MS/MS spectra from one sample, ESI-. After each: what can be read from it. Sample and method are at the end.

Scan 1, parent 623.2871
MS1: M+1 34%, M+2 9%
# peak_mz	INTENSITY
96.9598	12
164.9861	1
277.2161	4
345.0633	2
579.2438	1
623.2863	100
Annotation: Tentative formulas, best first: C32H47O10S- (score 0.85, explains 87%). The first would be C32H48O10S as [M-H]-. Assuming C32H47O10S-: fragment formulas: 277.2161 C18H29O2-, 96.9598 HO4S-. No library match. Retention time: 5.6 min. Collision energy 30.

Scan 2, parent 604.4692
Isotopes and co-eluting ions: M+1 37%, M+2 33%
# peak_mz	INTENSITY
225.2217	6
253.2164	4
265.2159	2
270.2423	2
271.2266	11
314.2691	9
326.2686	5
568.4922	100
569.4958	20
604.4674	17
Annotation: Precursor loses HCl to 568.4922. Peaks explained: 568.4922 C34H66NO5-, 314.2691 C18H36NO3-, 271.2266 C16H31O3-. Tentatively the lipid Cer 34:1;O4 (C34H67NO5, [M+Cl]-). Retention time: 5.6 min. Collision energy 30.

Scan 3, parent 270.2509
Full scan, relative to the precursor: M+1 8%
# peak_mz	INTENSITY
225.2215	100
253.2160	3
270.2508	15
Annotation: Ion formula probably C17H33O2-. What was isolated is the M+1 isotope of that ion. Retention time: 5.5 min. Collision energy 30.

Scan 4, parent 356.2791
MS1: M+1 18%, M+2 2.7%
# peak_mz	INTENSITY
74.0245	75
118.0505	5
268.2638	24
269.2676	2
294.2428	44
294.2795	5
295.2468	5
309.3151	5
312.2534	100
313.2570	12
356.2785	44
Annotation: Fragment formulas: 312.2534 C18H34NO3-, 294.2795 C19H36NO-, 294.2428 C18H32NO2-, 268.2638 C17H34NO-, 118.0505 C4H8NO3-, 74.0245 C2H4NO2-. Likely Thr-C16:0, CCCCCCCCCCCCCCCC(=O)NC(C(=O)O)C(C)O or a close isomer (C20H39NO4, [M-H]-). Retention time: 5.5 min. Collision energy 30.
Structure candidates for C20H39NO4 [M-H]-, most likely first: Thr-C16:0, CCCCCCCCCCCCCCCC(=O)NC(C(=O)O)C(C)O, p=0.82 | something else, p=0.18

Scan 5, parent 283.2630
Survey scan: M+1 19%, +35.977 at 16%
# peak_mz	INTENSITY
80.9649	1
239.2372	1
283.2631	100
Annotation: Composition C18H35O2-; not identified further. This scan alone may not settle the call. Retention time: 5.6 min. Collision energy 30.

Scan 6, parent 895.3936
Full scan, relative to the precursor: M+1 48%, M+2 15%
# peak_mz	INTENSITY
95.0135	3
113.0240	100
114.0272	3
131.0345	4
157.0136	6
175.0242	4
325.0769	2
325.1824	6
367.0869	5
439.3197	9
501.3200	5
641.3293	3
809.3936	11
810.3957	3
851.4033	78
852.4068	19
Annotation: Precursor loses CO2 to 851.4033, C3H2O3 to 809.3936. C44H63O19-; most likely C44H64O19 as [M-H]-. No structure assigned. Retention time: 5.5 min. Collision energy 30.

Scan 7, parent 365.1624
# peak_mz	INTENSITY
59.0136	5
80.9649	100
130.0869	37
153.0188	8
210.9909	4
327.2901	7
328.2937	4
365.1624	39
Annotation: Low-mass fragments fit 130.0869 C6H12NO2-, 59.0136 C2H3O2-. No confident formula. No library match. The spectrum may be mixed. Retention time: 5.4 min. Collision energy 30.

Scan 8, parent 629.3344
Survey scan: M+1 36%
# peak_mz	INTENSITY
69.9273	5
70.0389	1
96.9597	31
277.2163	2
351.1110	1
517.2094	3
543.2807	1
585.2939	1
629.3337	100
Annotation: Tentative formulas, best first: C32H53O10S- (score 0.27, explains 62%). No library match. Retention time: 5.6 min. Collision energy 30.

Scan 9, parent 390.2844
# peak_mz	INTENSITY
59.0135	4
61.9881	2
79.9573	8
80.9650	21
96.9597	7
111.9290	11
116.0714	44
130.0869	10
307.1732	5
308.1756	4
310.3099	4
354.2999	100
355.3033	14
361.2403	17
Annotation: Low-mass fragments fit 130.0869 C6H12NO2-, 116.0714 C5H10NO2-. No confident formula. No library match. The spectrum may be mixed. Retention time: 5.5 min. Collision energy 30.

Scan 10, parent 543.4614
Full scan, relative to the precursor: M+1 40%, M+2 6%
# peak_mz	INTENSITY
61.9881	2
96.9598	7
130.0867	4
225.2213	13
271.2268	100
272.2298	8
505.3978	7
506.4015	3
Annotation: Ion formula probably C32H63O6-. Another ion of the same compound would help confirm this. Retention time: 5.5 min. Collision energy 30.

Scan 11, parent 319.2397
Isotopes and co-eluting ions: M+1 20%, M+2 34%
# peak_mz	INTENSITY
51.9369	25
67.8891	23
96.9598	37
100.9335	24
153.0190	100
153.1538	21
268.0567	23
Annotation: Ion formula probably C18H36ClO2-. Another ion of the same compound would help confirm this. Much of the strong signal is not assigned to this ion. Retention time: 5.6 min. Collision energy 30.

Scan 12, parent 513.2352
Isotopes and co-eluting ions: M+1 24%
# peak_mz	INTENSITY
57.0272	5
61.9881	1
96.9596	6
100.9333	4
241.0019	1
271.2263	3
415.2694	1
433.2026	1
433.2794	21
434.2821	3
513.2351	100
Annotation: Precursor loses SO3 to 433.2794. Tentative formulas, best first: C22H41O11S- (score 0.11, explains 58%). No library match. Retention time: 5.5 min. Collision energy 30.

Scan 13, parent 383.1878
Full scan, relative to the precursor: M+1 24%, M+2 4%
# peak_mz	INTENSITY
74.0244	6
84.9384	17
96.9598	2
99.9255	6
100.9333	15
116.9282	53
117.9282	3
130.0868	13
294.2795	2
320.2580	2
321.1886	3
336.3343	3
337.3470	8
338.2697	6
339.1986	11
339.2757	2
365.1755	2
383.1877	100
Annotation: Precursor loses CO2 to 339.1986. Low-mass fragments fit 130.0868 C6H12NO2-, 74.0244 C2H4NO2-. No confident formula. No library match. Retention time: 5.6 min. Collision energy 30.

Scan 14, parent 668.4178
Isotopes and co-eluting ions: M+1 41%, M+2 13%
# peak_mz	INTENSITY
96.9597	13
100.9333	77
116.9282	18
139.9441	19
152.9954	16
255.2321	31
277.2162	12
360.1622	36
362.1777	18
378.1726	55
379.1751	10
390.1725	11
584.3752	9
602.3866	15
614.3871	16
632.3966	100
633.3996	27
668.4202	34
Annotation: Precursor loses 2 H2O to 632.3966, 3 H2O to 614.3871. No confident formula. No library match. Retention time: 5.6 min. Collision energy 30.

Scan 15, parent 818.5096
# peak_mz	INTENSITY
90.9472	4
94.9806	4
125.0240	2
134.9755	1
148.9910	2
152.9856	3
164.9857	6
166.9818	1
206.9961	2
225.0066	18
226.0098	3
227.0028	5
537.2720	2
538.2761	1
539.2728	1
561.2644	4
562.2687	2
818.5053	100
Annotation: Low-mass fragments fit 125.0240 C6H5O3-. No confident formula. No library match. Retention time: 5.6 min. Collision energy 30.

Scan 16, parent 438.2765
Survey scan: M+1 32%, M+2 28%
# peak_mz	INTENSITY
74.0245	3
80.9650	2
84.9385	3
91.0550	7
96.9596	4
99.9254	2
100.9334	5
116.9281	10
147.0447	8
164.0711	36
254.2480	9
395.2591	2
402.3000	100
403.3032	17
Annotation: Precursor loses HCl to 402.3000. Fragment formulas: 402.3000 C25H40NO3-, 164.0711 C9H10NO2-. [M+Cl]- of C25H41NO3; a weak lead is Phe-C16:0, CCCCCCCCCCCCCCCC(=O)NC(Cc1ccccc1)C(=O)O or something close to it. Likely class: Carboxylic acids and derivatives. Retention time: 5.7 min. Collision energy 30.
Structure candidates for C25H41NO3 [M+Cl]-, most likely first: Phe-C16:0, CCCCCCCCCCCCCCCC(=O)NC(Cc1ccccc1)C(=O)O, p=0.52 | something else, p=0.48

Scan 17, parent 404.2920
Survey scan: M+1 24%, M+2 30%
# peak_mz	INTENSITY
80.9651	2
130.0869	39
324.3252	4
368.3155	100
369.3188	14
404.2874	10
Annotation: Precursor loses HCl to 368.3155. Peaks explained: 368.3155 C22H42NO3-, 324.3252 C21H42NO-, 130.0869 C6H12NO2-. [M+Cl]- of C22H43NO3; a weak lead is Leu-C16:0, CCCCCCCCCCCCCCCC(=O)NC(CC(C)C)C(=O)O or something close to it. Retention time: 5.5 min. Collision energy 30.
Structure candidates for C22H43NO3 [M+Cl]-, most likely first: Leu-C16:0, CCCCCCCCCCCCCCCC(=O)NC(CC(C)C)C(=O)O, p=0.25 | N-Palmitoyl isoleucine, CCCCCCCCCCCCCCCC(=O)NC(C(=O)O)C(C)CC, p=0.09 | 6-(hexadecanoylamino)hexanoic acid, CCCCCCCCCCCCCCCC(=O)NCCCCCC(=O)O, p=0.09 | 2-(hexadecanoylamino)hexanoic acid, CCCCCCCCCCCCCCCC(=O)NC(CCCC)C(=O)O, p=0.05 | something else, p=0.52

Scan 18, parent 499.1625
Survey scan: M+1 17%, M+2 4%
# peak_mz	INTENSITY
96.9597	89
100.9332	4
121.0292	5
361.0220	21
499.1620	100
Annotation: Tentative formulas, best first: C23H31O10S- (score 0.89, explains 84%). The first would be C23H32O10S as [M-H]-. Assuming C23H31O10S-: fragments: 361.0220 C13H13O10S-, 121.0292 C7H5O2-, 96.9597 HO4S-. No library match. Retention time: 5.5 min. Collision energy 30.

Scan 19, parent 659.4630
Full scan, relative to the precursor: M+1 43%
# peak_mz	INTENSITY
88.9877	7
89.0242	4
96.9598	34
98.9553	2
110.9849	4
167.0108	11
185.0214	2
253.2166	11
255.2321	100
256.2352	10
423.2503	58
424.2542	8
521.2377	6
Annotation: Peaks explained: 423.2503 C20H40O7P-, 255.2321 C16H31O2-, 167.0108 C4H8O5P-. [M-H]- of C36H69O8P; a weak lead is CCCCCCC=CCCCCCCCC(=O)OC(COC(=O)CCCCCCCCCCCCCCC)COP(=O)(O)OC or something close to it. Likely class: Glycerophospholipids. Retention time: 5.6 min. Collision energy 30.
Structure candidates for C36H69O8P [M-H]-, most likely first: CCCCCCC=CCCCCCCCC(=O)OC(COC(=O)CCCCCCCCCCCCCCC)COP(=O)(O)OC, p=0.51 | something else, p=0.49

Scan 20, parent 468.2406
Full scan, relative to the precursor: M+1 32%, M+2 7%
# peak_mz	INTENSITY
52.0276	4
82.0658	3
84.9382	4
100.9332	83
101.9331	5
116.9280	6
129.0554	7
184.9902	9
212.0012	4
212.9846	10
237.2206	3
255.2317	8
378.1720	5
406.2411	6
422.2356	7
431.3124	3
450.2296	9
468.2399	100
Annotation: Precursor loses H2O to 450.2296. Low-mass fragments fit 129.0554 C6H9O3-. No confident formula. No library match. Retention time: 5.5 min. Collision energy 30.

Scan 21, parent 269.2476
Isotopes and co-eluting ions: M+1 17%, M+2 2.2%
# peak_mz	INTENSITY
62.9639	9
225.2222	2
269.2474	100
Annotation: Ion formula probably C17H33O2-. Retention time: 5.5 min. Collision energy 30.

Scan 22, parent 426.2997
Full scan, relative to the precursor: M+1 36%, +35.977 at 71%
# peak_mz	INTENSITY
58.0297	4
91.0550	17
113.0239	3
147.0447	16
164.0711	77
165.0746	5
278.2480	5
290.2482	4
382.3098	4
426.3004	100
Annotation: Assigned ions: 164.0711 C9H10NO2-, 91.0550 C7H7-. Tentatively the lipid FA 18:2 amide of phenylalanine (C27H41NO3, [M-H]-). Retention time: 5.5 min. Collision energy 30.

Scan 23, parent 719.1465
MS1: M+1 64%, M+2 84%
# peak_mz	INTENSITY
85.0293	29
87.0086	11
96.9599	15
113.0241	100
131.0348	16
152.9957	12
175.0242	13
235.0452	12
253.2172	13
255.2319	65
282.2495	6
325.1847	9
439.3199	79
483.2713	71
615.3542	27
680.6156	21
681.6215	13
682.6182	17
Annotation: Low-mass fragments fit 131.0348 C5H7O4-, 113.0241 C5H5O3-, 87.0086 C3H3O3-, 85.0293 C4H5O2-. Often a marker: 113.0241 (hexuronic acid or hexose fragment); isomers are possible. No confident formula. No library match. Retention time: 5.5 min. Collision energy 30.

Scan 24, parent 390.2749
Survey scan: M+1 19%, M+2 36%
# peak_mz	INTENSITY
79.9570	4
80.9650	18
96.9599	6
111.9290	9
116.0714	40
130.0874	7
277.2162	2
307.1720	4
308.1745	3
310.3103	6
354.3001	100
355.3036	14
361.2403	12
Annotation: Low-mass fragments fit 130.0874 C6H12NO2-, 116.0714 C5H10NO2-. No confident formula. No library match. Retention time: 5.5 min. Collision energy 30.

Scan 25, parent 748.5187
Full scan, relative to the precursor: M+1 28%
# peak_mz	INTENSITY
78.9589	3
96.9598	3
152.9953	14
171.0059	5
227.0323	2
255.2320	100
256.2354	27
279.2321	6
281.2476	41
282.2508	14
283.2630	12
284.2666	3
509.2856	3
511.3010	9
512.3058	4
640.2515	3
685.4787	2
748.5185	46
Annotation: Ion formula probably C40H76O10P-. Retention time: 5.5 min. Collision energy 30.

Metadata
Species: Medicago sativa (alfalfa silage)
Acquired on: Thermo Orbitrap Exploris 120
Preparation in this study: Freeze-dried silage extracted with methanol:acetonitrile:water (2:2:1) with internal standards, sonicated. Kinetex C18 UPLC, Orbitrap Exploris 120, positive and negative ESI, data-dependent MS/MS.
Method: negative mode
Material: alfalfa silage
Treatment: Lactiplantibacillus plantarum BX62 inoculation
Sample: sample source: BX62 Silage; chromatography: Reversed phase; Phenomenex Kinetex HILIC (50 x 2.1 mm, 2.6 μm)
Title: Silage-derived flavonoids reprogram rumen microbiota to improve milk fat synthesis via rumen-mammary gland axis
